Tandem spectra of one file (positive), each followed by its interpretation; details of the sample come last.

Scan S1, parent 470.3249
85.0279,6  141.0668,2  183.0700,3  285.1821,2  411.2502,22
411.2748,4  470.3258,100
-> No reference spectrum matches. No formula scored well. Neutral losses: C3H9N to 411.2502. Small ions: 85.0279 C4H5O2+. Retention time: 1.2 min.

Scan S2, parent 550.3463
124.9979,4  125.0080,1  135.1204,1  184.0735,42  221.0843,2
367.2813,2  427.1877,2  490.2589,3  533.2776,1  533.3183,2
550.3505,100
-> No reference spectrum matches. Tentative formulas, best first: C29H48N3O7+ 0.25. Retention time: 1.8 min.

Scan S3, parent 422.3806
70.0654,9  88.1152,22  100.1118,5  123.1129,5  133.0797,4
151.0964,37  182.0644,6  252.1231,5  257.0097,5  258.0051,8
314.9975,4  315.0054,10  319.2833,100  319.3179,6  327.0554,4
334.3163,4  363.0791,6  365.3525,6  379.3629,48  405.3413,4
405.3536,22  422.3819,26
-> Likely formula C23H48O5 ([M+NH4]+, ion C23H52NO5+). A better scan would help confirm this. Retention time: 2.8 min.
Peak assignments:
151.0964 = C6H15O4+
319.2833 = C18H39O4+
422.3819 = precursor

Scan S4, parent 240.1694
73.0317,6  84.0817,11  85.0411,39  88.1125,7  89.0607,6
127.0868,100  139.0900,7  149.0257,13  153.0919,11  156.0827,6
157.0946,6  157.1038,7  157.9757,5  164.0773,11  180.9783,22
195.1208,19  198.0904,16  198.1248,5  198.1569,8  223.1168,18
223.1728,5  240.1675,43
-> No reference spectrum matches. No formula scored well. Small ions: 89.0607 C4H9O2+, 88.1125 C5H14N+, 84.0817 C5H10N+. Retention time: 0.2 min.

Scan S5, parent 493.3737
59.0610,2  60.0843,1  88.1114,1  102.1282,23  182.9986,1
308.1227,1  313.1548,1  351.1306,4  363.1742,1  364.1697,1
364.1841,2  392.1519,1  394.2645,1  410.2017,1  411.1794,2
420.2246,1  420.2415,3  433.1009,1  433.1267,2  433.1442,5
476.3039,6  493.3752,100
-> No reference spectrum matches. No formula scored well. Small ions: 102.1282 C6H16N+, 59.0610 C2H7N2+. Retention time: 0.8 min.

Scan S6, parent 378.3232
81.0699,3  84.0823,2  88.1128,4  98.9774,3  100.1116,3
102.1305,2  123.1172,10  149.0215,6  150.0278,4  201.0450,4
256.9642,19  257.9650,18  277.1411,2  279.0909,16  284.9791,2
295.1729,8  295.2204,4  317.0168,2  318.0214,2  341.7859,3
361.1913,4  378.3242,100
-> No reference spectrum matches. No formula scored well. Small ions: 123.1172 C9H15+, 100.1116 C6H14N+, 88.1128 C5H14N+, 81.0699 C6H9+. Retention time: 3.8 min.

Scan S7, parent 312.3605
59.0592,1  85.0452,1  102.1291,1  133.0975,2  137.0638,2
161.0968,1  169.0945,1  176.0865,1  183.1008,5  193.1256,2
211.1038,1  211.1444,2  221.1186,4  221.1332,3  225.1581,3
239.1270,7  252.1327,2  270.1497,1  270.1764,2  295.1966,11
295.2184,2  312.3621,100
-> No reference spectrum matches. No formula scored well. Small ions: 59.0592 C2H7N2+. Retention time: 3.6 min.

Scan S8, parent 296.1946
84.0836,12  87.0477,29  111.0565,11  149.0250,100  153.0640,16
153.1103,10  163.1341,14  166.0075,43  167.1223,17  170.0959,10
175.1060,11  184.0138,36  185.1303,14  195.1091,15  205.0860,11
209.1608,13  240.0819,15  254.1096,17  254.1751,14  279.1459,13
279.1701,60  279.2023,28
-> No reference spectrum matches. No formula scored well. Neutral losses: NH3 to 279.1701. Retention time: 2.6 min.

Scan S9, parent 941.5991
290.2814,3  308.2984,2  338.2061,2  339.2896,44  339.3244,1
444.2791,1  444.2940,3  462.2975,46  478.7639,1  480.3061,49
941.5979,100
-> Best ion formula, uncertain: C46H91N2O13P2+. Another ion of the same compound would help confirm this. Retention time: 1.7 min.
Peak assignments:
339.2896 = C21H39O3+
941.5979 = precursor

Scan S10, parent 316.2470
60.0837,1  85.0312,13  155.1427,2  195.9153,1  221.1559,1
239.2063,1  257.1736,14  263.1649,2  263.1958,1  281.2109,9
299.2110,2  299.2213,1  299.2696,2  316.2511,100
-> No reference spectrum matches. No formula scored well. Neutral losses: H2O + NH3 to 281.2109, C3H9N to 257.1736. Retention time: 0.5 min.

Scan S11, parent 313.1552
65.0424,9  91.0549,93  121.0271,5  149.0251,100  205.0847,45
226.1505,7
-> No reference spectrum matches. Tentative formulas, best first: C18H21N2O3+ 0.30. Small ions: 91.0549 C7H7+. Commonly read as 91.0549 (benzyl or tropylium), though other structures fit. Retention time: 1.4 min.

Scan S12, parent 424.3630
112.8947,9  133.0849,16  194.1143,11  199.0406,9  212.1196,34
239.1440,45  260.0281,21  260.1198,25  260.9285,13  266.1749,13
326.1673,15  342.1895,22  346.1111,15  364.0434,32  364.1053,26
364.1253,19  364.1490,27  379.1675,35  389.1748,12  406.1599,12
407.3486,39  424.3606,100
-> Best ion formula, uncertain: C22H50NO6+. Retention time: 0.4 min.

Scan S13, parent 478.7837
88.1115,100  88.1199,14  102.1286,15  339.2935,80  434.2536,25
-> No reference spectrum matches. No formula scored well. Small ions: 102.1286 C6H16N+, 88.1115 C5H14N+. Retention time: 1.8 min.

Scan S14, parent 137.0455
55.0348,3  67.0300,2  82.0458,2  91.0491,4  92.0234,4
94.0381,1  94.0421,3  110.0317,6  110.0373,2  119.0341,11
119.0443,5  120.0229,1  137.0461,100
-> Likely formula C5H4N4O ([M+H]+, ion C5H5N4O+). Retention time: 0.4 min.

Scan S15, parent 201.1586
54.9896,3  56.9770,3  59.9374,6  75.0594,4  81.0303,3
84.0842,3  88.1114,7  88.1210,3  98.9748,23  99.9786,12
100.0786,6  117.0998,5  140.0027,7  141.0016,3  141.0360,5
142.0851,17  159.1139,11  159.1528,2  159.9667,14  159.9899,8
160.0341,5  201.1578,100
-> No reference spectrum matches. No formula scored well. Neutral losses: C3H9N to 142.0851. Small ions: 88.1114 C5H14N+. Retention time: 2.8 min.

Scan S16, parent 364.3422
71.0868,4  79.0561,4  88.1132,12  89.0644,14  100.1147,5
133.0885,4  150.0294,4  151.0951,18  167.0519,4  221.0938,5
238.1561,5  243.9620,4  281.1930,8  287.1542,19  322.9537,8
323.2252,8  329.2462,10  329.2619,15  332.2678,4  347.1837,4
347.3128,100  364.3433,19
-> Composition C20H46NO4+; not identified further. A better scan would help confirm this. Retention time: 2.7 min.

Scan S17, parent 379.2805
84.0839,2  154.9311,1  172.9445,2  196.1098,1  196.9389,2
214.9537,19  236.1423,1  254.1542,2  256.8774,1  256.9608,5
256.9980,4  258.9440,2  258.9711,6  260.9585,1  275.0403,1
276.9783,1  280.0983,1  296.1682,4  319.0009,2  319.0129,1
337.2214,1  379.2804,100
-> Composition C21H40NaO4+; not identified further. Another ion of the same compound would help confirm this. Retention time: 2.8 min.

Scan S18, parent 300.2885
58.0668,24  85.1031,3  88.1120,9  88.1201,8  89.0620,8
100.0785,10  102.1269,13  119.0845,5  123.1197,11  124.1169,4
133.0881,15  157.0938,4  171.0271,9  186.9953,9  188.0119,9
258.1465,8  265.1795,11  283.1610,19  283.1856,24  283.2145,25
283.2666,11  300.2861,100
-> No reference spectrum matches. No formula scored well. Small ions: 102.1269 C6H16N+, 88.1120 C5H14N+. Retention time: 1.6 min.

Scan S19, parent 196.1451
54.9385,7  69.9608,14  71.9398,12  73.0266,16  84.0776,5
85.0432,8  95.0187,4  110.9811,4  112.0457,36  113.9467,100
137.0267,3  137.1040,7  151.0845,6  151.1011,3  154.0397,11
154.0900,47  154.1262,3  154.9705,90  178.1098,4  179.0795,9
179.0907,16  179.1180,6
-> Best ion formula, uncertain: C10H18N3O+. Another ion of the same compound would help confirm this. Much of the strong signal is not assigned to this ion. Retention time: 0.1 min.

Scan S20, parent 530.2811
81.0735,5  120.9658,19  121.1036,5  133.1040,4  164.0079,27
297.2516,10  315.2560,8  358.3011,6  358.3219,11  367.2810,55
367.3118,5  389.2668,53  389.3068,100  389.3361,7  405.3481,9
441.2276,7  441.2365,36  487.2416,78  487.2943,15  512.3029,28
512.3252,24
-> Likely formula C24H46NO8P ([M+Na]+, ion C24H46NNaO8P+). Class: Glycerophospholipids. Retention time: 1.9 min.
Peak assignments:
164.0079 = C2H8NNaO4P+
367.2810 = C20H40NaO4+
389.2668 = C22H38NaO4+
441.2365 = C21H39NaO6P+
487.2416 = C22H41NaO8P+

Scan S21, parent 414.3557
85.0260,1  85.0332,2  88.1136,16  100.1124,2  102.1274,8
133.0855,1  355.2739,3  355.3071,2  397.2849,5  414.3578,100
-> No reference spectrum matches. No formula scored well. Small ions: 102.1274 C6H16N+, 100.1124 C6H14N+. Retention time: 1.8 min.

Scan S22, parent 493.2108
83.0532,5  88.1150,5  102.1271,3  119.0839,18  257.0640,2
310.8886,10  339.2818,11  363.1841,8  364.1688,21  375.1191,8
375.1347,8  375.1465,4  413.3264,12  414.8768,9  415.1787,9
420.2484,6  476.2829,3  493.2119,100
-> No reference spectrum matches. No formula scored well. Neutral losses: C5H7NO3 to 364.1688. Small ions: 102.1271 C6H16N+. Retention time: 1.2 min.

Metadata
Run type: pooled QC
Title: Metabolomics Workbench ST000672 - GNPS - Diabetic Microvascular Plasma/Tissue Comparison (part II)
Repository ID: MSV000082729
